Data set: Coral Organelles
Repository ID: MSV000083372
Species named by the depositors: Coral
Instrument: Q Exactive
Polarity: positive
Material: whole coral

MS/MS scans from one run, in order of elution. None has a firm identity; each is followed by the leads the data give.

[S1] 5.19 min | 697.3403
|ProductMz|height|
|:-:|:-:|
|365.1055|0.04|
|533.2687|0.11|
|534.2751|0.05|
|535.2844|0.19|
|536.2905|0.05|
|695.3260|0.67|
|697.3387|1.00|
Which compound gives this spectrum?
Best ion formula, uncertain: C33H54NaO14+. A better scan would help confirm this.

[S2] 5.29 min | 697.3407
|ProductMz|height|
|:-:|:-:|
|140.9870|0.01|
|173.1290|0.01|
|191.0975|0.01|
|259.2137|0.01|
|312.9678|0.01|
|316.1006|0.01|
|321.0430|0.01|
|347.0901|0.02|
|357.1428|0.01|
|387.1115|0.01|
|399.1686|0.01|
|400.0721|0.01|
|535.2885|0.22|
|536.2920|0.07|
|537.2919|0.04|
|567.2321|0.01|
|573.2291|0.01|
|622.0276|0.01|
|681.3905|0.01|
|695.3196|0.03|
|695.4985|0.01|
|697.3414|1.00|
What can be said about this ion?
C33H54NaO14+; most likely C33H54O14 as [M+Na]+. No structure assigned. A better scan would help confirm this. Estimated probability 0.74.
Peak formulas, by exact mass: 697.3414 = precursor; 535.2885 = C27H44NaO9+; 387.1115 = C11H24NaO13+; 321.0430 = C9H14NaO11+; 312.9678 = C7H5O14+

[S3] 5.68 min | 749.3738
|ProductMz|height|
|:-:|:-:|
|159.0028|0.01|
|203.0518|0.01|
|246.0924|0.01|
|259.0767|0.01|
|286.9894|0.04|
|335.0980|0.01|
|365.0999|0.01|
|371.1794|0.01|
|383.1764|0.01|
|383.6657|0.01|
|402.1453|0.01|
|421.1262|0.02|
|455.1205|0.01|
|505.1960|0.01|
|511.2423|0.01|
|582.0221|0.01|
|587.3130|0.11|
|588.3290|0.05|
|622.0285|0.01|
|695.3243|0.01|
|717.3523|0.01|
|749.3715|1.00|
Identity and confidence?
Best ion formula, uncertain: C37H58NaO14+. A better scan would help confirm this.

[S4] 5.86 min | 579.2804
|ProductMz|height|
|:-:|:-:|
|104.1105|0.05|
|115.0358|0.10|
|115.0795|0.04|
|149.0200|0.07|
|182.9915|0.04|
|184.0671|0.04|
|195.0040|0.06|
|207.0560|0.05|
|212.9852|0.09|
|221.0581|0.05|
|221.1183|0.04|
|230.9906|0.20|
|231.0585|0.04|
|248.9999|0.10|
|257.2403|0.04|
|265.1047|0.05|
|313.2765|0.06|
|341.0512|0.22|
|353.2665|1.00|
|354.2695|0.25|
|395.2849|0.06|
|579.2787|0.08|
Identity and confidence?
Tentatively the lipid SQMG 16:0 (C25H48O11S, [M+Na]+). This ion alone may not settle the call. Estimated probability 0.59.
Peak formulas, by exact mass: 579.2787 = precursor; 353.2665 = C19H38NaO4+; 341.0512 = C9H18NaO10S+; 221.1183 = C13H17O3+; 115.0358 = C3H8NaO3+

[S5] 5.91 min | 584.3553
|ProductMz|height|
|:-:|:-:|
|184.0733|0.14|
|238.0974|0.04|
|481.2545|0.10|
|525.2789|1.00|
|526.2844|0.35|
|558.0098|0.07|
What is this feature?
Best ion formula, uncertain: C32H51NNaO7+. This ion alone may not settle the call.

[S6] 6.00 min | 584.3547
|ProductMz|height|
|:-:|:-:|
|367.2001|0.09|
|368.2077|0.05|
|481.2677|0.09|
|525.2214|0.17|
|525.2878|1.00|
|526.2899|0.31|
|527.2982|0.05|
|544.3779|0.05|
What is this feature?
Best ion formula, uncertain: C32H51NNaO7+. This ion alone may not settle the call. Some main peaks are unassigned, so the spectrum may be mixed.

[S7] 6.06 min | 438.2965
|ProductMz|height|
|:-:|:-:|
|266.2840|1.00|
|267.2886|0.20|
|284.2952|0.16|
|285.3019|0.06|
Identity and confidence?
Formula candidates: C23H40N3O5+ (score 0.10, explains 47%).

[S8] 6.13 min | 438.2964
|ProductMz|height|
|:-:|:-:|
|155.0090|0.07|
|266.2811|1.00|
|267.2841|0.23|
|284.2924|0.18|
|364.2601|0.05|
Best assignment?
Best ion formula, uncertain: C21H45NO6P+. A better scan would help confirm this.

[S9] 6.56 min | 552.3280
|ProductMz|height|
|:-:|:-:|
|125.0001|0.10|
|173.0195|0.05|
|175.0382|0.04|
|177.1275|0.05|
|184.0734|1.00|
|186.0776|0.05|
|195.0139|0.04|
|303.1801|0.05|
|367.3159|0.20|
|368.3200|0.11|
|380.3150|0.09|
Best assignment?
Tentatively the lipid LPS 20:1 (C26H50NO9P, [M+H]+). Estimated probability 0.60.
Peak formulas, by exact mass: 380.3150 = C23H42NO3+; 303.1801 = C15H27O6+; 184.0734 = C5H15NO4P+; 177.1275 = C12H17O+; 175.0382 = C10H7O3+; 125.0001 = C2H6O4P+

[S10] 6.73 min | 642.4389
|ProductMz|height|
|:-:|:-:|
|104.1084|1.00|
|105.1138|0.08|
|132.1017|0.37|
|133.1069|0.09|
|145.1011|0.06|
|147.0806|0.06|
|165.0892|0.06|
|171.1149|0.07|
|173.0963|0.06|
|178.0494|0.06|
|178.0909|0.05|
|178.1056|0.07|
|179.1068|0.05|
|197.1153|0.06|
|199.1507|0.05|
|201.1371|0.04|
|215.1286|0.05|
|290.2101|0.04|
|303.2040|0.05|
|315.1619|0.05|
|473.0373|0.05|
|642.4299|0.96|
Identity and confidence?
By mass alone: 145.1011 C11H13+, 132.1017 C6H14NO2+.

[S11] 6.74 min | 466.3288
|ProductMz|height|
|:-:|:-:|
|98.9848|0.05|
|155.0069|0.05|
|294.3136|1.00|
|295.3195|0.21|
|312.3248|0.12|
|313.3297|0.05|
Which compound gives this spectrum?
Best ion formula, uncertain: C23H49NO6P+. A better scan would help confirm this.

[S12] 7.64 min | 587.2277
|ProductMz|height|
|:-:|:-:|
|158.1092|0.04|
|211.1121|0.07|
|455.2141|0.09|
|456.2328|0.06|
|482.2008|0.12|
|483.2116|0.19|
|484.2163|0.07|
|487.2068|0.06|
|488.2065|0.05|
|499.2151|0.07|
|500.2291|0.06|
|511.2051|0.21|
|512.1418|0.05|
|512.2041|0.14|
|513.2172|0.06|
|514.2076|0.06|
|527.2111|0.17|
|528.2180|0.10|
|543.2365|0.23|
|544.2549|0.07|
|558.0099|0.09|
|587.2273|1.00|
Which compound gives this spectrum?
Precursor loses CO2 to 543.2365.

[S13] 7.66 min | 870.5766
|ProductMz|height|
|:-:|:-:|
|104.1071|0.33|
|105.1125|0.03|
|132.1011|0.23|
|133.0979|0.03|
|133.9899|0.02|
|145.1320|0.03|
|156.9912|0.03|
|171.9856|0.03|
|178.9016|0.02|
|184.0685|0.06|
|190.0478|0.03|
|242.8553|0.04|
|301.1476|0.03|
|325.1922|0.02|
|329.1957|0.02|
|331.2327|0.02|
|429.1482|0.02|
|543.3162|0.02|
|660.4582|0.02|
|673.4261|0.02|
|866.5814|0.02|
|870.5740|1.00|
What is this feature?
By mass alone: 133.0979 C5H13N2O2+, 104.1071 C5H14NO+. Often a marker: 104.1071 (choline); isomers are possible.

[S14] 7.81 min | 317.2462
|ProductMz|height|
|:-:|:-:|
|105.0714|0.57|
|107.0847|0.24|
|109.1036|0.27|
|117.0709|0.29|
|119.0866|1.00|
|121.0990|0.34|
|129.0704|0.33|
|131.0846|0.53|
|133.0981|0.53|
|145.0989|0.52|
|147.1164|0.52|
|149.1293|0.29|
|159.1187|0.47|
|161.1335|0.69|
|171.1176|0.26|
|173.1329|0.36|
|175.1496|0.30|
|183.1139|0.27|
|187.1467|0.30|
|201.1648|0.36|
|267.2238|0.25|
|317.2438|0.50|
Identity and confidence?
Best ion formula, uncertain: C21H33O2+. A better scan would help confirm this.

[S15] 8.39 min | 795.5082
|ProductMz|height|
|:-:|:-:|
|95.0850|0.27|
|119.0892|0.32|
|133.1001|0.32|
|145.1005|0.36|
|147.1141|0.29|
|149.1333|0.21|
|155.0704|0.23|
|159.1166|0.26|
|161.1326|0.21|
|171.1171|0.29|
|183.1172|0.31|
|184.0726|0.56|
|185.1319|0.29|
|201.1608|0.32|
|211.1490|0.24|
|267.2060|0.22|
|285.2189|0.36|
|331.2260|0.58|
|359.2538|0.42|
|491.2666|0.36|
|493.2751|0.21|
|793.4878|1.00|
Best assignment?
By mass alone: 171.1171 C13H15+, 161.1326 C12H17+, 159.1166 C12H15+, 155.0704 C8H11O3+, 95.0850 C7H11+.
